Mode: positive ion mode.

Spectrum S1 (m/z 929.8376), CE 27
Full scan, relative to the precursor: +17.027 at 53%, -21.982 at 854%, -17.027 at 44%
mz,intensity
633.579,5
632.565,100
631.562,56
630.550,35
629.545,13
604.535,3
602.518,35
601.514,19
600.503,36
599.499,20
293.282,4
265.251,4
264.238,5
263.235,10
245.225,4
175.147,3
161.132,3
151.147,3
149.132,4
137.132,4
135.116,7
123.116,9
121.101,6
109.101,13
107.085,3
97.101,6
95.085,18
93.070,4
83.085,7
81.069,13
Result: Ion formula C59H110NO6+; adduct and structure open. Likely class: Glycerolipids. The selected precursor is its M+1 isotope peak. Observed at 15.6 min.

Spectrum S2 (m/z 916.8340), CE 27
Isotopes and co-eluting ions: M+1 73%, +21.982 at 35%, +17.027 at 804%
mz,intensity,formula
619.562,87,C40H75O4+
617.546,100,C40H73O4+
615.531,4,C40H71O4+
603.531,21,C39H71O4+
601.515,83,C39H69O4+
355.319,5,C22H43O3+
339.287,4,C21H39O3+
265.251,11,C18H33O+
263.235,9,C18H31O+
247.240,3,
245.225,4,C18H29+
151.147,4,
149.132,5,C11H17+
137.132,4,C10H17+
135.116,7,C10H15+
123.116,7,C9H15+
121.100,8,C9H13+
111.116,6,C8H15+
109.101,13,C8H13+
97.101,9,C7H13+
95.085,17,C7H11+
93.069,4,
83.085,5,C6H11+
81.069,10,C6H9+
Result: Ion formula probably C58H110NO6+. Observed at 15.6 min.

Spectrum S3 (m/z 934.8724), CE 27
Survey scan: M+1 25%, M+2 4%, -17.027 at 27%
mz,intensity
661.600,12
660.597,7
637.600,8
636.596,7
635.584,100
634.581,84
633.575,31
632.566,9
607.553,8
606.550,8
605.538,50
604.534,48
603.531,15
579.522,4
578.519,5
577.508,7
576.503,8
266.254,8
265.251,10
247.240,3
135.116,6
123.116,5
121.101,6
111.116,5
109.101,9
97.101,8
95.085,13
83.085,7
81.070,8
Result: Ion formula probably C59H114NO6+. The selected precursor is its M+2 isotope peak. Observed at 15.6 min.

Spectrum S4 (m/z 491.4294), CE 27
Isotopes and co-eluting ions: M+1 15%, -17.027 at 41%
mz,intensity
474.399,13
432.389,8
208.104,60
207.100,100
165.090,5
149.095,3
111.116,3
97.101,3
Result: Tentatively alpha-TOCHOPHERYL ACETATE, CC(=O)Oc1c(C)c(C)c2c(c1C)CCC(C)(CCCC(C)CCCC(C)CCCC(C)C)O2 or a related isomer (C31H52O3, [M+NH4]+). Likely class: Prenol lipids. The selected precursor is its M+1 isotope peak. Observed at 15.7 min.

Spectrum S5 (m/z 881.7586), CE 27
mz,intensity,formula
881.751,48,precursor
636.597,5,
625.513,5,C39H70NaO4+
608.564,100,
607.560,55,
606.550,10,
599.498,7,
582.541,14,
581.538,18,
580.533,94,
579.528,58,
578.518,13,
577.515,6,
552.504,29,
551.500,18,
524.473,4,
267.269,3,
240.239,3,
239.235,7,C16H31O+
137.132,4,
123.116,7,C9H15+
111.116,5,C8H15+
109.101,11,C8H13+
97.101,8,C7H13+
95.085,15,C7H11+
85.101,5,C6H13+
83.085,6,C6H11+
81.070,9,C6H9+
Result: Likely formula C55H102O6 ([M+Na]+, ion C55H102NaO6+). Likely class: Glycerolipids. A better scan would help confirm this. The spectrum may be mixed. Observed at 15.7 min.

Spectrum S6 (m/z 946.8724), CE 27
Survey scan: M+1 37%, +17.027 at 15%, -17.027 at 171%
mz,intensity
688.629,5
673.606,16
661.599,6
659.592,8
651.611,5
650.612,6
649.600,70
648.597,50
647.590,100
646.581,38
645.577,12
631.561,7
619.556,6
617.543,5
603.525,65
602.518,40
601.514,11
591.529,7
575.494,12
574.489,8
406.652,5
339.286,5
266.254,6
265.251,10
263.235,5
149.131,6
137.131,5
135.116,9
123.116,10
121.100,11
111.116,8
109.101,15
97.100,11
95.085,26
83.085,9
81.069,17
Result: Ion formula C60H114NO6+; adduct and structure open. Likely class: Glycerolipids. The selected precursor is its M+2 isotope peak. Observed at 15.7 min.

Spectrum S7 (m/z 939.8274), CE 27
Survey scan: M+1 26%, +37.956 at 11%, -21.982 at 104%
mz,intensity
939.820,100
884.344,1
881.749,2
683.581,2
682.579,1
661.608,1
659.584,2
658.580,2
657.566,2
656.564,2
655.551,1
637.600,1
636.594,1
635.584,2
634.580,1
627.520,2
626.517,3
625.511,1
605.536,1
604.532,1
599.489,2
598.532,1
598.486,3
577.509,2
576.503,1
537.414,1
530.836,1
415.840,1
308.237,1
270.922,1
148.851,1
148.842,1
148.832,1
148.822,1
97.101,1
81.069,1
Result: Ion formula probably C59H110NaO6+. The selected precursor is its M+2 isotope peak. Observed at 15.7 min.

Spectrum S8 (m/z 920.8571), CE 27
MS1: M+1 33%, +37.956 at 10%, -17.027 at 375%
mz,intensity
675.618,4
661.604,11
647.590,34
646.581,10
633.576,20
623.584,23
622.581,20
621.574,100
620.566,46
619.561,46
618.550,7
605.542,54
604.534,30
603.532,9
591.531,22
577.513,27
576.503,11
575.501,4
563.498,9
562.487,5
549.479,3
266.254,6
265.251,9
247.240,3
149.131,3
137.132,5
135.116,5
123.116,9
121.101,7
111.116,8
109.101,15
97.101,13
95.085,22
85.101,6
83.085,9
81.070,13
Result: Ion formula C58H112NO6+; adduct and structure open. Likely class: Glycerolipids. The selected precursor is its M+2 isotope peak. Observed at 15.7 min.

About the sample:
Organism or sample type: Helicoverpa armigera
Mass spectrometer: Thermo Fusion Tribrid Orbitrap
Study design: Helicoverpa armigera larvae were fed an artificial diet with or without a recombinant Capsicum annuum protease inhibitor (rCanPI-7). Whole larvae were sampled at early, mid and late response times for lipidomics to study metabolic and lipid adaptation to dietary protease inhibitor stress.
Sample: medium: artificial diet; time: mid response (12-24 h); treatment: artificial diet with rCanPI-7 protease inhibitor; material: whole larvae; method: positive mode
Dataset: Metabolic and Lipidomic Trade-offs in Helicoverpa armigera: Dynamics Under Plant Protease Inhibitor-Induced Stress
